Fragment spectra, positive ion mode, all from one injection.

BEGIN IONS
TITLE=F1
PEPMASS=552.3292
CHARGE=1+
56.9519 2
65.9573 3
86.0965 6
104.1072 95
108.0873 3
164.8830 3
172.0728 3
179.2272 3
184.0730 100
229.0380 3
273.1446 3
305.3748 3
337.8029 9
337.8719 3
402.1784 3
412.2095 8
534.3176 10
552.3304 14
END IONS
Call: A weak lead: LPC 18:2;O2, C26H50NO9P, [M+H]+. Eluted at 371 s.
Peaks: m/z 86.0965 C5H12N+ | m/z 104.1072 C5H14NO+ | m/z 184.0730 C5H15NO4P+ | m/z 412.2095 C17H35NO8P+ (loss of C9H16O) | m/z 534.3176 C26H49NO8P+ (loss of H2O) | m/z 552.3304 precursor

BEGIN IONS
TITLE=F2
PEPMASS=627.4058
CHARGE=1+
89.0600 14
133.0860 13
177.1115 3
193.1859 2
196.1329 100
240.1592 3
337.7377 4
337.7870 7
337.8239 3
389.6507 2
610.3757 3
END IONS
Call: Ion formula probably C29H59N2O12+. This ion alone may not settle the call. Eluted at 373 s.
Peaks: m/z 89.0600 C4H9O2+ | m/z 133.0860 C6H13O3+ | m/z 196.1329 C11H18NO2+

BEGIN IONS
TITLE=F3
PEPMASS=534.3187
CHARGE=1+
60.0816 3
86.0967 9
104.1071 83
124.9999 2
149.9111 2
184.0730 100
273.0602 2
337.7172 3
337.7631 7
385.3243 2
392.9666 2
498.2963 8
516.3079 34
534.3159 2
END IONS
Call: Likely the lipid PC 18:2 (C26H48NO8P, [M+H]+). Eluted at 390 s.
Peaks: m/z 86.0967 C5H12N+ | m/z 104.1071 C5H14NO+ | m/z 184.0730 C5H15NO4P+ | m/z 516.3079 C26H47NO7P+ (loss of H2O) | m/z 534.3159 precursor

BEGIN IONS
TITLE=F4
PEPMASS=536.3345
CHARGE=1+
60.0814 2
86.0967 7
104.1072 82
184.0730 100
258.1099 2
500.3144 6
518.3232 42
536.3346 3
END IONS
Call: A weak lead: LPC 18:2;O, C26H50NO8P, [M+H]+. Eluted at 411 s.
Peaks: m/z 86.0967 C5H12N+ | m/z 104.1072 C5H14NO+ | m/z 184.0730 C5H15NO4P+ | m/z 500.3144 C26H47NO6P+ (loss of 2 H2O) | m/z 518.3232 C26H49NO7P+ (loss of H2O) | m/z 536.3346 precursor

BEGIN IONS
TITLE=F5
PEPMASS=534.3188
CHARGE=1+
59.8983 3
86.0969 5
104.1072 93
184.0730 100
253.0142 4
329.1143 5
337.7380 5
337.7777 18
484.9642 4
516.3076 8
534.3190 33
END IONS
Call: Likely the lipid PC 18:2 (C26H48NO8P, [M+H]+). Eluted at 417 s.
Peaks: m/z 86.0969 C5H12N+ | m/z 104.1072 C5H14NO+ | m/z 184.0730 C5H15NO4P+ | m/z 516.3076 C26H47NO7P+ (loss of H2O) | m/z 534.3190 precursor

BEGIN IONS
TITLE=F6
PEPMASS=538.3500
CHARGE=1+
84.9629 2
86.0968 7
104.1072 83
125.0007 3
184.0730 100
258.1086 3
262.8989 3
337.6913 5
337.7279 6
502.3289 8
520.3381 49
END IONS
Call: Likely the lipid LPC 18:1;O (C26H52NO8P, [M+H]+). Eluted at 422 s.
Peaks: m/z 86.0968 C5H12N+ | m/z 104.1072 C5H14NO+ | m/z 184.0730 C5H15NO4P+ | m/z 502.3289 C26H49NO6P+ (loss of 2 H2O) | m/z 520.3381 C26H51NO7P+ (loss of H2O)

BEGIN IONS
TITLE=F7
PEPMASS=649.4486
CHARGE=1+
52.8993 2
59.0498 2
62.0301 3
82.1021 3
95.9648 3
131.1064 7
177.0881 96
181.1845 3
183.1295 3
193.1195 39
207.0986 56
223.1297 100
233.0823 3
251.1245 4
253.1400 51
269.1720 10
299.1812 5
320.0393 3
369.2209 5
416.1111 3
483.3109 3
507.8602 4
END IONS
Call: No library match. No formula scored well. Low-mass fragments fit 131.1064 C7H15O2+. Eluted at 439 s.

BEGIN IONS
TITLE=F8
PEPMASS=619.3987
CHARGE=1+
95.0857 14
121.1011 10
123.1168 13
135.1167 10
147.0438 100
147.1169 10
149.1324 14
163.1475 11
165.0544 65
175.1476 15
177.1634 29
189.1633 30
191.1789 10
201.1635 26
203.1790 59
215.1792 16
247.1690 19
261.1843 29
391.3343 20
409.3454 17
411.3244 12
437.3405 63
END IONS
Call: [M+H]+ of C39H54O6; a weak lead is 3-O-cis-Coumaroylmaslinic acid, CC1(C)CCC2(C(=O)O)CCC3(C)C(=CCC4C5(C)CC(O)C(OC(=O)C=Cc6ccc(O)cc6)C(C)(C)C5CCC43C)C2C1 or something close to it. Likely class: Prenol lipids. Eluted at 456 s.
Peaks: m/z 95.0857 C7H11+ | m/z 121.1011 C9H13+ | m/z 123.1168 C9H15+ | m/z 135.1167 C10H15+ | m/z 147.0438 C9H7O2+ | m/z 147.1169 C11H15+ | m/z 149.1324 C11H17+ | m/z 163.1475 C12H19+ | m/z 165.0544 C9H9O3+ | m/z 175.1476 C13H19+ | m/z 177.1634 C13H21+ | m/z 189.1633 C14H21+ | m/z 191.1789 C14H23+ | m/z 201.1635 C15H21+ | m/z 203.1790 C15H23+ | m/z 215.1792 C16H23+ | m/z 247.1690 C16H23O2+ | m/z 261.1843 C17H25O2+ | m/z 409.3454 C29H45O+ | m/z 437.3405 C30H45O2+ (loss of C9H10O4)
Ranked candidates for C39H54O6 [M+H]+: 3-O-cis-Coumaroylmaslinic acid, CC1(C)CCC2(C(=O)O)CCC3(C)C(=CCC4C5(C)CC(O)C(OC(=O)C=Cc6ccc(O)cc6)C(C)(C)C5CCC43C)C2C1 0.17 | CC1CCC2(C(=O)O)CCC3(C)C(=CCC4C5(C)CC(O)C(OC(=O)C=Cc6ccc(O)cc6)C(C)(C)C5CCC43C)C2C1C 0.09 | none of these 0.74

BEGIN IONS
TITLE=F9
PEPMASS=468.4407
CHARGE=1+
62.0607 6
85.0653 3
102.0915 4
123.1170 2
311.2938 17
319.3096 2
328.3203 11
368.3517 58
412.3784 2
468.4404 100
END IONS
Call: Likely CCCCCCCCCCCCCCCCCC(=O)OCCN1C(C)(C)CC(O)CC1(C)C or a close isomer (C29H57NO3, [M+H]+). Likely class: Fatty Acyls. Eluted at 457 s.
Peaks: m/z 62.0607 C2H8NO+ | m/z 85.0653 C5H9O+ | m/z 102.0915 C5H12NO+ | m/z 311.2938 C20H39O2+ (loss of C9H19NO) | m/z 328.3203 C20H42NO2+ (loss of C9H16O) | m/z 368.3517 C23H46NO2+ (loss of C6H12O) | m/z 468.4404 precursor
Ranked candidates for C29H57NO3 [M+H]+: CCCCCCCCCCCCCCCCCC(=O)OCCN1C(C)(C)CC(O)CC1(C)C 0.71 | none of these 0.29

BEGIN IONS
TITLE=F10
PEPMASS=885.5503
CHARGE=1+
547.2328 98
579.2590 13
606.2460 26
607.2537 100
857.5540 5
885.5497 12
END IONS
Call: [M+H]+ of C55H72N4O6; a weak lead is Pheophytin-b, C=Cc1c(C)c2cc3nc(c4c5[nH]c(cc6nc(cc1[nH]2)C(C=O)=C6CC)c(C)c5C(=O)C4C(=O)OC)C(CCC(=O)OCC=C(C)CCCC(C)CCCC(C)CCCC(C)C)C3C or something close to it. Likely class: Tetrapyrroles and derivatives. Eluted at 465 s.
Peaks: m/z 547.2328 C33H31N4O4+ | m/z 579.2590 C34H35N4O5+ | m/z 606.2460 C35H34N4O6+• | m/z 607.2537 C35H35N4O6+ | m/z 885.5497 precursor
Ranked candidates for C55H72N4O6 [M+H]+: Pheophytin-b, C=Cc1c(C)c2cc3nc(c4c5[nH]c(cc6nc(cc1[nH]2)C(C=O)=C6CC)c(C)c5C(=O)C4C(=O)OC)C(CCC(=O)OCC=C(C)CCCC(C)CCCC(C)CCCC(C)C)C3C 0.67 | none of these 0.33

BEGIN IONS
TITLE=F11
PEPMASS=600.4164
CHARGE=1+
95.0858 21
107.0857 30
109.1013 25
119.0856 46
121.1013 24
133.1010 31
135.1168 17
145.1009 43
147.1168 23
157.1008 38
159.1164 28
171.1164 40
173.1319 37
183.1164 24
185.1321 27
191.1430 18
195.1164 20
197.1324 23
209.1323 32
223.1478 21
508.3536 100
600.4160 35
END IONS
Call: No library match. No formula scored well. Low-mass fragments fit 171.1164 C13H15+, 159.1164 C12H15+, 157.1008 C12H13+, 147.1168 C11H15+, 145.1009 C11H13+, 135.1168 C10H15+, 133.1010 C10H13+, 121.1013 C9H13+, 119.0856 C9H11+, 109.1013 C8H13+, 107.0857 C8H11+, 95.0858 C7H11+. Eluted at 467 s.

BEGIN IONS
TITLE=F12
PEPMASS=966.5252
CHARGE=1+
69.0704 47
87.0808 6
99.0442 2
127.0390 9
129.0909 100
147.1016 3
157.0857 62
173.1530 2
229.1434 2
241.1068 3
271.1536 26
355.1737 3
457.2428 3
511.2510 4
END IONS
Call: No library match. No formula scored well. Low-mass fragments fit 157.0857 C8H13O3+, 129.0909 C7H13O2+, 127.0390 C6H7O3+, 87.0808 C5H11O+, 69.0704 C5H9+. Eluted at 471 s.

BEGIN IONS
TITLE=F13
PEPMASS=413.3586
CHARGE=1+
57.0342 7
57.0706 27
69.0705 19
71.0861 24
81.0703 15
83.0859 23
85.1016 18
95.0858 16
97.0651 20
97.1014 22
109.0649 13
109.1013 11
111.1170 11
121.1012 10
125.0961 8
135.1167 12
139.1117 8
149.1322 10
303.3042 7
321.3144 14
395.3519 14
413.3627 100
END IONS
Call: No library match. No formula scored well. Low-mass fragments fit 149.1322 C11H17+, 139.1117 C9H15O+, 135.1167 C10H15+, 125.0961 C8H13O+, 121.1012 C9H13+, 111.1170 C8H15+, 109.1013 C8H13+, 109.0649 C7H9O+, 97.1014 C7H13+, 97.0651 C6H9O+, 95.0858 C7H11+, 85.1016 C6H13+, 83.0859 C6H11+, 81.0703 C6H9+, 71.0861 C5H11+. Eluted at 473 s.

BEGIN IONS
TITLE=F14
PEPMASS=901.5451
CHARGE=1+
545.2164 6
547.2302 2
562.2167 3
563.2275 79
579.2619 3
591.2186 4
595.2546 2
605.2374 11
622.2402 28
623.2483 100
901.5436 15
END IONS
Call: [M+H]+ of C55H72N4O7; a weak lead is C=CC1=C(C)C2=NC1=CC1=NC(=C(CC)C1=CO)C=c1[nH]c3c(c1C)C(=O)C(O)(C(=O)OC)C=3C1=NC(=C2)C(C)C1CCC(=O)OCC=C(C)CCCC(C)CCCC(C)CCCC(C)C or something close to it. Eluted at 478 s.
Peaks: m/z 563.2275 C33H31N4O5+ | m/z 623.2483 C35H35N4O7+ | m/z 901.5436 precursor
Ranked candidates for C55H72N4O7 [M+H]+: C=CC1=C(C)C2=NC1=CC1=NC(=C(CC)C1=CO)C=c1[nH]c3c(c1C)C(=O)C(O)(C(=O)OC)C=3C1=NC(=C2)C(C)C1CCC(=O)OCC=C(C)CCCC(C)CCCC(C)CCCC(C)C 0.51 | none of these 0.49

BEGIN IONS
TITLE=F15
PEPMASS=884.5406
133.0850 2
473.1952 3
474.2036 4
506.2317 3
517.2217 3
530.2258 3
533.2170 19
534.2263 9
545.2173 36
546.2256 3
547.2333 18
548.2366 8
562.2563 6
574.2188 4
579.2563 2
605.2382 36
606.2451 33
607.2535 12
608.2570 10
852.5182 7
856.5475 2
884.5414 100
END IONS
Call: Ion formula probably C55H71N4O6+. The selected precursor is its M+1 isotope peak. Eluted at 481 s.

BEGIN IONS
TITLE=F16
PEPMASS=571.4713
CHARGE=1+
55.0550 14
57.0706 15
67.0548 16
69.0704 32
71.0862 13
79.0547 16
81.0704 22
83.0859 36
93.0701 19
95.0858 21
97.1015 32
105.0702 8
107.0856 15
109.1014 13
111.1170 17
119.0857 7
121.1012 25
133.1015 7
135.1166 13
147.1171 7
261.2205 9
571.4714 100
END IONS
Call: Ion formula probably C37H63O4+. Eluted at 484 s.
Peaks: m/z 55.0550 C4H7+ | m/z 57.0706 C4H9+ | m/z 67.0548 C5H7+ | m/z 69.0704 C5H9+ | m/z 71.0862 C5H11+ | m/z 79.0547 C6H7+ | m/z 81.0704 C6H9+ | m/z 83.0859 C6H11+ | m/z 93.0701 C7H9+ | m/z 95.0858 C7H11+ | m/z 97.1015 C7H13+ | m/z 105.0702 C8H9+ | m/z 107.0856 C8H11+ | m/z 109.1014 C8H13+ | m/z 111.1170 C8H15+ | m/z 119.0857 C9H11+ | m/z 121.1012 C9H13+ | m/z 133.1015 C10H13+ | m/z 135.1166 C10H15+ | m/z 147.1171 C11H15+ | m/z 261.2205 C18H29O+ | m/z 571.4714 precursor

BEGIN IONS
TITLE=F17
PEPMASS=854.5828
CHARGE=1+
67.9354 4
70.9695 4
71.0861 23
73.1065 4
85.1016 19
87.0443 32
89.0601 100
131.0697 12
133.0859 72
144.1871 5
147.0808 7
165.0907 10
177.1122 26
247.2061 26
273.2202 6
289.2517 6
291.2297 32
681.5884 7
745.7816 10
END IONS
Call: [M+NH4]+ of C43H80O15; a weak lead is CCCCCCCCCc1ccc(OCCOCCOCCOCCOCCOCCOCCOCCOCCOCCOCCOCCOCCOCCO)cc1 or something close to it. Eluted at 502 s.
Peaks: m/z 71.0861 C5H11+ | m/z 85.1016 C6H13+ | m/z 87.0443 C4H7O2+ | m/z 89.0601 C4H9O2+ | m/z 131.0697 C6H11O3+ | m/z 133.0859 C6H13O3+ | m/z 147.0808 C10H11O+ | m/z 165.0907 C10H13O2+ | m/z 177.1122 C8H17O4+ | m/z 247.2061 C17H27O+ | m/z 289.2517 C20H33O+
Ranked candidates for C43H80O15 [M+NH4]+: CCCCCCCCCc1ccc(OCCOCCOCCOCCOCCOCCOCCOCCOCCOCCOCCOCCOCCOCCO)cc1 0.33 | CCC(C)CCC(CC)c1ccc(OCCOCCOCCOCCOCCOCCOCCOCCOCCOCCOCCOCCOCCOCCO)cc1 0.06 | CCCCCCC(C)(C)c1ccc(OCCOCCOCCOCCOCCOCCOCCOCCOCCOCCOCCOCCOCCOCCO)cc1 0.04 | none of these 0.57

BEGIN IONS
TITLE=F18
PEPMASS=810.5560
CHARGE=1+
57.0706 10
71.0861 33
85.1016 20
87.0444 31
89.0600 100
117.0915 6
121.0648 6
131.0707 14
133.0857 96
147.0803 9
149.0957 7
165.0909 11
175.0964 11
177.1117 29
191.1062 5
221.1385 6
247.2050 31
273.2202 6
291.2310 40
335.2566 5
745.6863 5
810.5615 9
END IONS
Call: [M+NH4]+ of C41H76O14; a weak lead is CCCCCCCCCc1ccc(OCCOCCOCCOCCOCCOCCOCCOCCOCCOCCOCCOCCOCCO)cc1 or something close to it. Eluted at 503 s.
Peaks: m/z 57.0706 C4H9+ | m/z 71.0861 C5H11+ | m/z 85.1016 C6H13+ | m/z 87.0444 C4H7O2+ | m/z 89.0600 C4H9O2+ | m/z 117.0915 C6H13O2+ | m/z 121.0648 C8H9O+ | m/z 131.0707 C6H11O3+ | m/z 133.0857 C6H13O3+ | m/z 147.0803 C10H11O+ | m/z 149.0957 C10H13O+ | m/z 165.0909 C10H13O2+ | m/z 175.0964 C8H15O4+ | m/z 177.1117 C8H17O4+ | m/z 191.1062 C12H15O2+ | m/z 221.1385 C10H21O5+ | m/z 247.2050 C17H27O+ | m/z 291.2310 C19H31O2+ | m/z 810.5615 precursor
Ranked candidates for C41H76O14 [M+NH4]+: CCCCCCCCCc1ccc(OCCOCCOCCOCCOCCOCCOCCOCCOCCOCCOCCOCCOCCO)cc1 0.23 | CCCCCCC(C)(C)c1ccc(OCCOCCOCCOCCOCCOCCOCCOCCOCCOCCOCCOCCOCCO)cc1 0.05 | CCC(C)CCC(CC)c1ccc(OCCOCCOCCOCCOCCOCCOCCOCCOCCOCCOCCOCCOCCO)cc1 0.05 | CCCCCC(C)(CC)c1ccc(OCCOCCOCCOCCOCCOCCOCCOCCOCCOCCOCCOCCOCCO)cc1 0.03 | none of these 0.64

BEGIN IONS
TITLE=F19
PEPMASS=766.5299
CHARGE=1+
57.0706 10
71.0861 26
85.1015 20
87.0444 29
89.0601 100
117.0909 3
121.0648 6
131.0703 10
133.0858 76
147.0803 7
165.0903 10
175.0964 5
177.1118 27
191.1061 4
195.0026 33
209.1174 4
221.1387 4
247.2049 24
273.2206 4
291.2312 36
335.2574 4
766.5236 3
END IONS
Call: [M+NH4]+ of C39H72O13; a weak lead is CCCCCCCCCc1ccc(OCCOCCOCCOCCOCCOCCOCCOCCOCCOCCOCCOCCO)cc1 or something close to it. Eluted at 504 s.
Peaks: m/z 57.0706 C4H9+ | m/z 71.0861 C5H11+ | m/z 85.1015 C6H13+ | m/z 87.0444 C4H7O2+ | m/z 89.0601 C4H9O2+ | m/z 121.0648 C8H9O+ | m/z 131.0703 C6H11O3+ | m/z 133.0858 C6H13O3+ | m/z 147.0803 C10H11O+ | m/z 165.0903 C10H13O2+ | m/z 175.0964 C8H15O4+ | m/z 177.1118 C8H17O4+ | m/z 191.1061 C12H15O2+ | m/z 209.1174 C12H17O3+ | m/z 247.2049 C17H27O+ | m/z 273.2206 C19H29O+ | m/z 291.2312 C19H31O2+ | m/z 335.2574 C21H35O3+ | m/z 766.5236 precursor
Ranked candidates for C39H72O13 [M+NH4]+: CCCCCCCCCc1ccc(OCCOCCOCCOCCOCCOCCOCCOCCOCCOCCOCCOCCO)cc1 0.33 | CCCCCCC(C)(C)c1ccc(OCCOCCOCCOCCOCCOCCOCCOCCOCCOCCOCCOCCO)cc1 0.04 | none of these 0.63

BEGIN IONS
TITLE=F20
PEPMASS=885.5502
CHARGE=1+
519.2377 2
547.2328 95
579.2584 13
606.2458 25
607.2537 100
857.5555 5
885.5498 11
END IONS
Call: [M+H]+ of C55H72N4O6; a weak lead is Pheophytin-b, C=Cc1c(C)c2cc3nc(c4c5[nH]c(cc6nc(cc1[nH]2)C(C=O)=C6CC)c(C)c5C(=O)C4C(=O)OC)C(CCC(=O)OCC=C(C)CCCC(C)CCCC(C)CCCC(C)C)C3C or something close to it. Likely class: Tetrapyrroles and derivatives. Eluted at 505 s.
Peaks: m/z 547.2328 C33H31N4O4+ | m/z 579.2584 C34H35N4O5+ | m/z 606.2458 C35H34N4O6+• | m/z 607.2537 C35H35N4O6+ | m/z 857.5555 C54H73N4O5+ (loss of CO) | m/z 885.5498 precursor
Ranked candidates for C55H72N4O6 [M+H]+: Pheophytin-b, C=Cc1c(C)c2cc3nc(c4c5[nH]c(cc6nc(cc1[nH]2)C(C=O)=C6CC)c(C)c5C(=O)C4C(=O)OC)C(CCC(=O)OCC=C(C)CCCC(C)CCCC(C)CCCC(C)C)C3C 0.67 | none of these 0.33

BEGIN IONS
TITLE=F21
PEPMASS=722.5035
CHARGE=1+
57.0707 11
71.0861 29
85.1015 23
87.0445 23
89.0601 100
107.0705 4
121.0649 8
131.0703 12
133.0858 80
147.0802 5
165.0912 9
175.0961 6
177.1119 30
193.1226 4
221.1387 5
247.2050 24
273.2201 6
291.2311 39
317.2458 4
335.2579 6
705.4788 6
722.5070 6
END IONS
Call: [M+NH4]+ of C37H68O12; a weak lead is CCCCCCCCCc1ccc(OCCOCCOCCOCCOCCOCCOCCOCCOCCOCCOCCO)cc1 or something close to it. Likely class: Phenol ethers. Eluted at 506 s.
Peaks: m/z 57.0707 C4H9+ | m/z 71.0861 C5H11+ | m/z 85.1015 C6H13+ | m/z 87.0445 C4H7O2+ | m/z 89.0601 C4H9O2+ | m/z 107.0705 C4H11O3+ | m/z 121.0649 C8H9O+ | m/z 131.0703 C6H11O3+ | m/z 133.0858 C6H13O3+ | m/z 147.0802 C10H11O+ | m/z 165.0912 C10H13O2+ | m/z 175.0961 C8H15O4+ | m/z 177.1119 C8H17O4+ | m/z 193.1226 C12H17O2+ | m/z 221.1387 C10H21O5+ | m/z 247.2050 C17H27O+ | m/z 291.2311 C19H31O2+ | m/z 335.2579 C21H35O3+ | m/z 705.4788 C37H69O12+ (loss of NH3) | m/z 722.5070 precursor
Ranked candidates for C37H68O12 [M+NH4]+: CCCCCCCCCc1ccc(OCCOCCOCCOCCOCCOCCOCCOCCOCCOCCOCCO)cc1 0.37 | CCCCCCC(C)(C)c1ccc(OCCOCCOCCOCCOCCOCCOCCOCCOCCOCCOCCO)cc1 0.11 | CCC(C)CCC(CC)c1ccc(OCCOCCOCCOCCOCCOCCOCCOCCOCCOCCOCCO)cc1 0.06 | none of these 0.46

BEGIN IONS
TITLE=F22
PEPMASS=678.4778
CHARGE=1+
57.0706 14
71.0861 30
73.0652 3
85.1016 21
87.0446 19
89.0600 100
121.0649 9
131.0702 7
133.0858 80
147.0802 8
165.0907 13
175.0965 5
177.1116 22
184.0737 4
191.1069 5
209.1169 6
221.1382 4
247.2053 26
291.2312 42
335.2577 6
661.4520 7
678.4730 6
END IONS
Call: [M+NH4]+ of C35H64O11; a weak lead is CC(C)CCCCCCc1ccc(OCCOCCOCCOCCOCCOCCOCCOCCOCCOCCO)cc1 or something close to it. Likely class: Phenol ethers. Eluted at 506 s.
Peaks: m/z 57.0706 C4H9+ | m/z 71.0861 C5H11+ | m/z 85.1016 C6H13+ | m/z 87.0446 C4H7O2+ | m/z 89.0600 C4H9O2+ | m/z 121.0649 C8H9O+ | m/z 131.0702 C6H11O3+ | m/z 133.0858 C6H13O3+ | m/z 147.0802 C10H11O+ | m/z 165.0907 C10H13O2+ | m/z 175.0965 C8H15O4+ | m/z 177.1116 C8H17O4+ | m/z 191.1069 C12H15O2+ | m/z 209.1169 C12H17O3+ | m/z 221.1382 C10H21O5+ | m/z 247.2053 C17H27O+ | m/z 291.2312 C19H31O2+ | m/z 335.2577 C21H35O3+ | m/z 661.4520 C35H65O11+ (loss of NH3) | m/z 678.4730 precursor
Ranked candidates for C35H64O11 [M+NH4]+: CCCCCCCCCc1ccc(OCCOCCOCCOCCOCCOCCOCCOCCOCCOCCO)cc1 0.29 | CCCCCCC(C)(C)c1ccc(OCCOCCOCCOCCOCCOCCOCCOCCOCCOCCO)cc1 0.14 | CC(C)C(C)CC(C)(C)c1ccc(OCCOCCOCCOCCOCCOCCOCCOCCOCCOCCO)cc1 0.06 | CC(C)CCCCCCc1ccc(OCCOCCOCCOCCOCCOCCOCCOCCOCCOCCO)cc1 0.03 | none of these 0.48

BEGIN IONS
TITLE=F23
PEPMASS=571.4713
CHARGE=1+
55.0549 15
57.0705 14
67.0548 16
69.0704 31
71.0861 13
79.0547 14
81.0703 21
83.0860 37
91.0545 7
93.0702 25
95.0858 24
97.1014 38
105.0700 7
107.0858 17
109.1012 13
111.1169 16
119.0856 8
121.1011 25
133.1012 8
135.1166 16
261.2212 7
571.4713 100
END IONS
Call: Ion formula probably C37H63O4+. Eluted at 507 s.
Peaks: m/z 55.0549 C4H7+ | m/z 57.0705 C4H9+ | m/z 67.0548 C5H7+ | m/z 69.0704 C5H9+ | m/z 71.0861 C5H11+ | m/z 79.0547 C6H7+ | m/z 81.0703 C6H9+ | m/z 83.0860 C6H11+ | m/z 91.0545 C7H7+ | m/z 93.0702 C7H9+ | m/z 95.0858 C7H11+ | m/z 97.1014 C7H13+ | m/z 105.0700 C8H9+ | m/z 107.0858 C8H11+ | m/z 109.1012 C8H13+ | m/z 111.1169 C8H15+ | m/z 119.0856 C9H11+ | m/z 121.1011 C9H13+ | m/z 133.1012 C10H13+ | m/z 135.1166 C10H15+ | m/z 261.2212 C18H29O+ | m/z 571.4713 precursor

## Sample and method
Source: Loropetalum chinense
Instrument: Orbitrap Fusion
Material: stem
Setting: botanical garden, adult live plants
Data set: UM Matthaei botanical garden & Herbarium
Tags: Plant peptides
Repository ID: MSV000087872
